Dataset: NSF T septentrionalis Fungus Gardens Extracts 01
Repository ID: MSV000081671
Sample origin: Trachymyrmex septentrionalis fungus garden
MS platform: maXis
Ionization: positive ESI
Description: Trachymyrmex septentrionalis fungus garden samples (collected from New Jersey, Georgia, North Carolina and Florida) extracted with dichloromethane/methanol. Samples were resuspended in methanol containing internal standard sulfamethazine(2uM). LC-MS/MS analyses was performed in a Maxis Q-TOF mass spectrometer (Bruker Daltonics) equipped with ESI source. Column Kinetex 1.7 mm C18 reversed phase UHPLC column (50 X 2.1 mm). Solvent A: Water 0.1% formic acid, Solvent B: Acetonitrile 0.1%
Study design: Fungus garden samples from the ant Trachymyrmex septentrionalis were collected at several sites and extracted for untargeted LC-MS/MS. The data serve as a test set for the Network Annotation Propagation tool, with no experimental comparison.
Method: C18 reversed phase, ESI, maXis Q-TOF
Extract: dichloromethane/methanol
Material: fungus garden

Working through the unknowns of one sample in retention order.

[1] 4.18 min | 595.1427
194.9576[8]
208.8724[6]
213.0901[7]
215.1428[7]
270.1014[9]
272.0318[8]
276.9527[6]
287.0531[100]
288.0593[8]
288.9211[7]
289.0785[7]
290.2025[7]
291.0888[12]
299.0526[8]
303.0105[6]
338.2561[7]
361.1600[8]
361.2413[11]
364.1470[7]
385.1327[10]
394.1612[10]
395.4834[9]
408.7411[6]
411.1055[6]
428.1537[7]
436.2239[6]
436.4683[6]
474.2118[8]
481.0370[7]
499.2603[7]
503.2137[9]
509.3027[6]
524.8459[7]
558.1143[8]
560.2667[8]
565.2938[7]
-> Ion formula C30H27O13+; adduct and structure open. This scan alone may not settle the call.

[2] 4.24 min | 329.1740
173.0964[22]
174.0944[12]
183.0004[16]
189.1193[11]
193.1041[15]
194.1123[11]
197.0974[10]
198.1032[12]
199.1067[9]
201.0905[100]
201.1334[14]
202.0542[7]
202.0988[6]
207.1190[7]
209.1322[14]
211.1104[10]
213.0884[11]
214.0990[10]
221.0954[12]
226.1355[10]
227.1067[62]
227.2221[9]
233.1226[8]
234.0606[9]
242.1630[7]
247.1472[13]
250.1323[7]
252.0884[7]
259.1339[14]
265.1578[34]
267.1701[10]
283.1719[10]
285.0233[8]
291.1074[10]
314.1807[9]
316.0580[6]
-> Ion C20H25O4+, likely [M+H]+ of C20H24O4; structure open.
Peak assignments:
- 265.1578 C19H21O+
- 259.1339 C16H19O3+
- 247.1472 C19H19+
- 227.1067 C15H15O2+
- 214.0990 C14H14O2+•
- 209.1322 C16H17+
- 201.0905 C13H13O2+
- 198.1032 C14H14O+•
- 173.0964 C12H13O+

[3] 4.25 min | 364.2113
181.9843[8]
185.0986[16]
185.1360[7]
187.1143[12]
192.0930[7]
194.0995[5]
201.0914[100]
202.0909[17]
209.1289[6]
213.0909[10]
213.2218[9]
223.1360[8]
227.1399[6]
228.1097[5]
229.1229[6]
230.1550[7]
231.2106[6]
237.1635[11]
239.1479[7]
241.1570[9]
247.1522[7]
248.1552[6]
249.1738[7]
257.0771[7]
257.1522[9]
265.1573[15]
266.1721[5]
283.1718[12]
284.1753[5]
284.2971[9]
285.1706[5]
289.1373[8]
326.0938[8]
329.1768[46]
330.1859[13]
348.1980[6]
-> Tentative composition C20H30NO5+.
Peak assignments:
- 285.1706 C15H25O5+
- 265.1573 C19H21O+
- 257.1522 C17H21O2+
- 237.1635 C18H21+
- 231.2106 C17H27+
- 229.1229 C15H17O2+
- 201.0914 C13H13O2+

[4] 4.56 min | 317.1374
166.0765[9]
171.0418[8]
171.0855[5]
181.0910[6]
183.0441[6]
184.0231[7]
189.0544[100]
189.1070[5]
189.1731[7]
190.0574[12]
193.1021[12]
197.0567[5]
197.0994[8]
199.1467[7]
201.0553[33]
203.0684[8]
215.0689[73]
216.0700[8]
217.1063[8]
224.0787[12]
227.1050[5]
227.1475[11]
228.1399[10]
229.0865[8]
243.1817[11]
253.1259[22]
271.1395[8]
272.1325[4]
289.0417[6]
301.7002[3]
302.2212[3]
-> Ion C18H21O5+, likely [M+H]+ of C18H20O5; structure open.

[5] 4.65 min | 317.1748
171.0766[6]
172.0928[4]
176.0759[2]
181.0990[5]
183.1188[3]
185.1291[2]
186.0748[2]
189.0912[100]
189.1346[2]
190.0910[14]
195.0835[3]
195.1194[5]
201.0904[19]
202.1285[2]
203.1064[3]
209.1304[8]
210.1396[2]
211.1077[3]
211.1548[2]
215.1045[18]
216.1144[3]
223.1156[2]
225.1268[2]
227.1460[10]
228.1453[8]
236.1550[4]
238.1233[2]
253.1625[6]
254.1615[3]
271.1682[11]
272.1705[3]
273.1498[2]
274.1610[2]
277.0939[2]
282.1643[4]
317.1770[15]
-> Ion formula C19H25O4+; adduct and structure open. This scan alone may not settle the call.
Peak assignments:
- 317.1770 C19H25O4+ precursor
- 271.1682 C18H23O2+
- 201.0904 C13H13O2+
- 189.0912 C12H13O2+

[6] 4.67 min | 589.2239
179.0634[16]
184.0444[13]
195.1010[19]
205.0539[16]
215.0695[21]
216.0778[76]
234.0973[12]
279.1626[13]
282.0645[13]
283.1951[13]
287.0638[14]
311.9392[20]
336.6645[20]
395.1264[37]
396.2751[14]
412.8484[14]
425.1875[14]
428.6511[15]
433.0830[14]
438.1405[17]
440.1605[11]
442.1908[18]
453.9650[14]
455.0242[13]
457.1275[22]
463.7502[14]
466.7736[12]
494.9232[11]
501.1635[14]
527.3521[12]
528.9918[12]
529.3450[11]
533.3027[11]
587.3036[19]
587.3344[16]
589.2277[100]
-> Tentative composition C28H38NaO12+. This scan alone may not settle the call. Some main peaks are unassigned, so the spectrum may be mixed.

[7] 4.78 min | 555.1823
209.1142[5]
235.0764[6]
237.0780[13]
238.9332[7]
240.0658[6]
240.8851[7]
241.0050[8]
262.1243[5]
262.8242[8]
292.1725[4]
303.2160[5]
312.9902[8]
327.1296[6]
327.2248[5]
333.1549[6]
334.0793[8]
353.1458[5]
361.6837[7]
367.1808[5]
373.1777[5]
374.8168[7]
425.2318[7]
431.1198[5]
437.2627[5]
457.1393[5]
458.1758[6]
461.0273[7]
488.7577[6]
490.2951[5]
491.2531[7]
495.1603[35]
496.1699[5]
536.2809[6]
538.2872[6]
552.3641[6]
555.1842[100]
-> Tentative composition C27H32NaO11+.

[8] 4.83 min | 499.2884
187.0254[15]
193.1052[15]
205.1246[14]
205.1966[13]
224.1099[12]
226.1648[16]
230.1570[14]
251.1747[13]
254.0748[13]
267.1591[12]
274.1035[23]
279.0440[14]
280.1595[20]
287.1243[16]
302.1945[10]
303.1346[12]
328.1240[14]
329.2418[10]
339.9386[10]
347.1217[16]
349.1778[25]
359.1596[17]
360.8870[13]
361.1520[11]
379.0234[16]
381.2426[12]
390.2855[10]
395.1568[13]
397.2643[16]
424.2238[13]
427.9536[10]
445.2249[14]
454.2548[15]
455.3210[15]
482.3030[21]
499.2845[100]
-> Tentative composition C24H44NaO9+. Another ion of the same compound would help confirm this. Some main peaks are unassigned, so the spectrum may be mixed.
